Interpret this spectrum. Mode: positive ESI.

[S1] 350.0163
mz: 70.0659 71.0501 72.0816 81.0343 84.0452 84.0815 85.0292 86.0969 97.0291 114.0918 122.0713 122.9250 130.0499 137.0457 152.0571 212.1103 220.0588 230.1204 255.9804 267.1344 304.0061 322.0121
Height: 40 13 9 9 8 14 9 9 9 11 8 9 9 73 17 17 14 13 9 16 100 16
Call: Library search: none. No formula scored well. Fragments with one fitting formula: 130.0499 C5H8NO3+, 122.0713 C6H8N3+, 114.0918 C6H12NO+, 97.0291 C5H5O2+, 86.0969 C5H12N+, 84.0815 C5H10N+. Observed at 10.3 min.

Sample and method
Source: Streptomyces nojiriensis
MS platform: Q Exactive HF
Preparation in this study: Culture extract analysed by LC-MS/MS on a Q Exactive HF; HPLC with UV detection at 310 and 420 nm; molecular networking on GNPS.
Study design: Culture extracts of Streptomyces nojiriensis JCM 3382 were profiled by LC-MS/MS and GNPS molecular networking to detect secondary metabolites such as nojirimycin, tambromycins, setomimycin and linearmycins. The three runs are replicate extracts of one strain with no comparison groups.
Strain: JCM 3382
Genotype: wild type
Material: culture extract
Genome: CP071139
Title: LC-MS/MS analaysis of Streptomyces nojiriensis JCM 3382 for secondary metabolite screening
